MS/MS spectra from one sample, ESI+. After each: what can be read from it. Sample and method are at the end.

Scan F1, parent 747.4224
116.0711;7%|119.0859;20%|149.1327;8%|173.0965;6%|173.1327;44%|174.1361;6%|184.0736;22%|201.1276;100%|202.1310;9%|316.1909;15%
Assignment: Low-mass fragments fit 149.1327 C11H17+, 119.0859 C9H11+, 116.0711 C5H10NO2+. Observed at 43.4 min.

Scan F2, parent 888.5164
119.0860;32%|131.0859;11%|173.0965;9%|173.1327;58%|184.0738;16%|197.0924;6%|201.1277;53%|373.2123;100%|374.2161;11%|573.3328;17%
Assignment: Low-mass fragments fit 131.0859 C10H11+, 119.0860 C9H11+. Observed at 43.4 min.

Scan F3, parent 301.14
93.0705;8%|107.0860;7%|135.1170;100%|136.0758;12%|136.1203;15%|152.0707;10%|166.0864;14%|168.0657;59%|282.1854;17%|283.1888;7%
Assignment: Low-mass fragments fit 107.0860 C8H11+, 93.0705 C7H9+. Observed at 43.5 min.

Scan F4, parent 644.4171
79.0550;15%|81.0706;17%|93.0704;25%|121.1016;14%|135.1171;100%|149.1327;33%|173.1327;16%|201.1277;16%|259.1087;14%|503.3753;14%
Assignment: Low-mass fragments fit 149.1327 C11H17+, 121.1016 C9H13+, 93.0704 C7H9+, 81.0706 C6H9+, 79.0550 C6H7+. Observed at 43.5 min.

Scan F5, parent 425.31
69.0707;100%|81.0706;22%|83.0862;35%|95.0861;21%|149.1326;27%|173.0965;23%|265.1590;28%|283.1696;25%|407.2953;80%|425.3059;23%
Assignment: Low-mass fragments fit 149.1326 C11H17+, 95.0861 C7H11+, 83.0862 C6H11+, 81.0706 C6H9+, 69.0707 C5H9+. Observed at 43.5 min.

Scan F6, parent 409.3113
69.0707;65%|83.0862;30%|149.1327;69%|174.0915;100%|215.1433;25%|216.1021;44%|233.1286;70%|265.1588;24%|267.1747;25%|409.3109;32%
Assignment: Low-mass fragments fit 149.1327 C11H17+, 83.0862 C6H11+, 69.0707 C5H9+. Observed at 43.6 min.

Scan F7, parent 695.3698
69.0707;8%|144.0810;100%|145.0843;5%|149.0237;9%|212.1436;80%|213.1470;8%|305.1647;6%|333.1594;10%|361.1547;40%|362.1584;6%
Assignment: Low-mass fragments fit 144.0810 C10H10N+, 69.0707 C5H9+. Observed at 43.6 min.

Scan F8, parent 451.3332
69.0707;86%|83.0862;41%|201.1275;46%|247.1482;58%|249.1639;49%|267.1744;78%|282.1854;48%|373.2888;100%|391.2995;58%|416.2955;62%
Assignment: Low-mass fragments fit 83.0862 C6H11+, 69.0707 C5H9+. Observed at 43.6 min.

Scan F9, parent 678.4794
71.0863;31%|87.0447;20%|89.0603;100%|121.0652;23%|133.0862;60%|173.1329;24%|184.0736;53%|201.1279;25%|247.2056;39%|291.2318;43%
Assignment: Low-mass fragments fit 121.0652 C8H9O+, 89.0603 C4H9O2+, 87.0447 C4H7O2+, 71.0863 C5H11+. Commonly read as 89.0603 (polyethylene glycol unit), though other structures fit. Observed at 43.6 min.

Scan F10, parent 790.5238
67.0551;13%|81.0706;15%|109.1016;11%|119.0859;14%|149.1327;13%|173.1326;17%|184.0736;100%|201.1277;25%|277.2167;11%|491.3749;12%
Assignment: Low-mass fragments fit 149.1327 C11H17+, 119.0859 C9H11+, 109.1016 C8H13+, 81.0706 C6H9+, 67.0551 C5H7+. Observed at 43.6 min.

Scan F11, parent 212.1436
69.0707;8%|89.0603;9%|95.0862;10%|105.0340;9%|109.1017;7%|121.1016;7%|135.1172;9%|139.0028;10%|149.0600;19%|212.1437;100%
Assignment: Low-mass fragments fit 95.0862 C7H11+, 69.0707 C5H9+. Observed at 43.6 min.

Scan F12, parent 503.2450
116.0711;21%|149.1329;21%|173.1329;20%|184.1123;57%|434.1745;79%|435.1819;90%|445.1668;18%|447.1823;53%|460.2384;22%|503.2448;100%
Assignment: Low-mass fragments fit 149.1329 C11H17+, 116.0711 C5H10NO2+. Observed at 43.7 min.

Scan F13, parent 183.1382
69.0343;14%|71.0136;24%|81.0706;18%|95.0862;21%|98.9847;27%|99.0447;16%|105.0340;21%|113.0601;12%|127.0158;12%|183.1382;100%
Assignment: Low-mass fragments fit 113.0601 C6H9O2+, 99.0447 C5H7O2+, 95.0862 C7H11+, 81.0706 C6H9+, 71.0136 C3H3O2+, 69.0343 C4H5O+. Observed at 43.7 min.

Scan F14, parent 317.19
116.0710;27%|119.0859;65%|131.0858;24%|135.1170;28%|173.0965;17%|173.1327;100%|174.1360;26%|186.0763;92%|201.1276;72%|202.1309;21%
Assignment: Low-mass fragments fit 131.0858 C10H11+, 119.0859 C9H11+, 116.0710 C5H10NO2+. Observed at 43.7 min.

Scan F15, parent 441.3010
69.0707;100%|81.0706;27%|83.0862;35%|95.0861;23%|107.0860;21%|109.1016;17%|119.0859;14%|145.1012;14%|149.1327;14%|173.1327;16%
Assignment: Low-mass fragments fit 149.1327 C11H17+, 145.1012 C11H13+, 119.0859 C9H11+, 109.1016 C8H13+, 107.0860 C8H11+, 95.0861 C7H11+, 83.0862 C6H11+, 81.0706 C6H9+, 69.0707 C5H9+. Observed at 43.7 min.

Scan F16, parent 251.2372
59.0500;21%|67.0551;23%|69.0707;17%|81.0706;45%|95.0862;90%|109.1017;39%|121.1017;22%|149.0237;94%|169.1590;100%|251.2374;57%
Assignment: Low-mass fragments fit 121.1017 C9H13+, 109.1017 C8H13+, 95.0862 C7H11+, 81.0706 C6H9+, 69.0707 C5H9+, 67.0551 C5H7+, 59.0500 C3H7O+. Observed at 43.7 min.

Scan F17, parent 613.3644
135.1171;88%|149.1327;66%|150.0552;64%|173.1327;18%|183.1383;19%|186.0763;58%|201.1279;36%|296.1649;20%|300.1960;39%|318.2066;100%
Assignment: Low-mass fragments fit 149.1327 C11H17+. Observed at 43.8 min.

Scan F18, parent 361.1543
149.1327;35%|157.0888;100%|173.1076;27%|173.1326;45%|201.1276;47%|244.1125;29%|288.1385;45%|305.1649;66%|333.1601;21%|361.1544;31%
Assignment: Low-mass fragments fit 173.1076 C11H13N2+, 149.1327 C11H17+. Observed at 43.8 min.

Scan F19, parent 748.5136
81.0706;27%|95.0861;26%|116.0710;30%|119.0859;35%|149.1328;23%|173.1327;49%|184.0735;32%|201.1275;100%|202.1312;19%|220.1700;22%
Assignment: Low-mass fragments fit 149.1328 C11H17+, 119.0859 C9H11+, 116.0710 C5H10NO2+, 95.0861 C7H11+, 81.0706 C6H9+. Observed at 43.8 min.

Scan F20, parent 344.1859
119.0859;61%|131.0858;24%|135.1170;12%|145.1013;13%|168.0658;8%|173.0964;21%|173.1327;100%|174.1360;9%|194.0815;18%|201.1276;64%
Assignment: Low-mass fragments fit 145.1013 C11H13+, 131.0858 C10H11+, 119.0859 C9H11+. Observed at 43.8 min.

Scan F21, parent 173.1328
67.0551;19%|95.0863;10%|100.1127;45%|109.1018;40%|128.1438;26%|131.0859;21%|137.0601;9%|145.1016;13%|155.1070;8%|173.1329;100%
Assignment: Low-mass fragments fit 145.1016 C11H13+, 131.0859 C10H11+, 95.0863 C7H11+, 67.0551 C5H7+. Observed at 43.8 min.

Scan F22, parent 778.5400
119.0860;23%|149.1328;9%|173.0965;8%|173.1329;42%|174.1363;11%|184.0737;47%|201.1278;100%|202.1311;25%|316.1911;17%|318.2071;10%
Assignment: Low-mass fragments fit 149.1328 C11H17+, 119.0860 C9H11+. Observed at 43.9 min.

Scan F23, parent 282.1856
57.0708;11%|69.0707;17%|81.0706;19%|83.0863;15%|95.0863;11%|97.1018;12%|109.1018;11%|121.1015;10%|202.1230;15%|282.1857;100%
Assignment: Low-mass fragments fit 121.1015 C9H13+, 109.1018 C8H13+, 97.1018 C7H13+, 95.0863 C7H11+, 83.0863 C6H11+, 81.0706 C6H9+, 69.0707 C5H9+, 57.0708 C4H9+. Observed at 44.2 min.

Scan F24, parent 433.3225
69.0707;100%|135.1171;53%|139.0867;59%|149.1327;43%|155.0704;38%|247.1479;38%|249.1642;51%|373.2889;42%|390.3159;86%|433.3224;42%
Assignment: Low-mass fragments fit 149.1327 C11H17+, 69.0707 C5H9+. Observed at 44.2 min.

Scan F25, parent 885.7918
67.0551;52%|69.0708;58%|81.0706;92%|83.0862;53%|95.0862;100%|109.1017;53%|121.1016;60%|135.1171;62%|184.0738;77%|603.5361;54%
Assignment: Low-mass fragments fit 121.1016 C9H13+, 109.1017 C8H13+, 95.0862 C7H11+, 83.0862 C6H11+, 81.0706 C6H9+, 69.0708 C5H9+, 67.0551 C5H7+. Observed at 44.2 min.

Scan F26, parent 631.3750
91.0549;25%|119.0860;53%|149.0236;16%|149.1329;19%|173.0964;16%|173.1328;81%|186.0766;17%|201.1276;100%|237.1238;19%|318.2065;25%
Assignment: Low-mass fragments fit 149.1329 C11H17+, 119.0860 C9H11+, 91.0549 C7H7+. Commonly read as 91.0549 (benzyl or tropylium), though other structures fit. Observed at 44.2 min.

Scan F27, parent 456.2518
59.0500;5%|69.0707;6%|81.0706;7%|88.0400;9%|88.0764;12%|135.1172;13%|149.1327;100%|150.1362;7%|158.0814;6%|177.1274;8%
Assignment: Low-mass fragments fit 149.1327 C11H17+, 88.0764 C4H10NO+, 88.0400 C3H6NO2+, 81.0706 C6H9+, 69.0707 C5H9+, 59.0500 C3H7O+. Observed at 44.3 min.

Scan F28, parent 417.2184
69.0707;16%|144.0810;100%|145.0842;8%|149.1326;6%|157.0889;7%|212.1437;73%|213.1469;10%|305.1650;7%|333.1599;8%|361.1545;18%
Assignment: Low-mass fragments fit 149.1326 C11H17+, 144.0810 C10H10N+, 69.0707 C5H9+. Observed at 44.3 min.

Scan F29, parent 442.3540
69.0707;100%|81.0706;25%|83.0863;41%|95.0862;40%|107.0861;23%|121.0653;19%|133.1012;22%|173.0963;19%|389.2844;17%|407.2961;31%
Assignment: Low-mass fragments fit 133.1012 C10H13+, 121.0653 C8H9O+, 107.0861 C8H11+, 95.0862 C7H11+, 83.0863 C6H11+, 81.0706 C6H9+, 69.0707 C5H9+. Observed at 44.3 min.

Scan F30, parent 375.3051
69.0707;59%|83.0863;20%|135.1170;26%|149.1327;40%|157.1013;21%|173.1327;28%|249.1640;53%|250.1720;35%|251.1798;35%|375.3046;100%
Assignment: Low-mass fragments fit 157.1013 C12H13+, 149.1327 C11H17+, 83.0863 C6H11+, 69.0707 C5H9+. Observed at 44.4 min.

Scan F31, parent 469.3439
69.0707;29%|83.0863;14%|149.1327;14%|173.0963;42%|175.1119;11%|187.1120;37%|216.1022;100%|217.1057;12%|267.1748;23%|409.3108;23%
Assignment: Low-mass fragments fit 149.1327 C11H17+, 83.0863 C6H11+, 69.0707 C5H9+. Observed at 44.4 min.

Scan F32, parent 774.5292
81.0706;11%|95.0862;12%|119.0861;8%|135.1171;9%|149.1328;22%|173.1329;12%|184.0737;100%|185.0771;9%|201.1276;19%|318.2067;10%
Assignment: Low-mass fragments fit 149.1328 C11H17+, 119.0861 C9H11+, 95.0862 C7H11+, 81.0706 C6H9+. Observed at 44.4 min.

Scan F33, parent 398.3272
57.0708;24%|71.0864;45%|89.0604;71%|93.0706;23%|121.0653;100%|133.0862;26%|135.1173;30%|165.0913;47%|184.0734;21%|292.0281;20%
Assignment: Low-mass fragments fit 121.0653 C8H9O+, 93.0706 C7H9+, 89.0604 C4H9O2+, 71.0864 C5H11+, 57.0708 C4H9+. Commonly read as 89.0604 (polyethylene glycol unit), though other structures fit. Observed at 44.4 min.

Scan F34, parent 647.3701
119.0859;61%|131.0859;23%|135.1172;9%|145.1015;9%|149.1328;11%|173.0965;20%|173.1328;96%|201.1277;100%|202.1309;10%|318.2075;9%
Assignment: Low-mass fragments fit 149.1328 C11H17+, 145.1015 C11H13+, 131.0859 C10H11+, 119.0859 C9H11+. Observed at 44.4 min.

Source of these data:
Sample origin: Aspergillus aculeatus
Mass spectrometer: Q Exactive
Study: FAC-MS A terreus
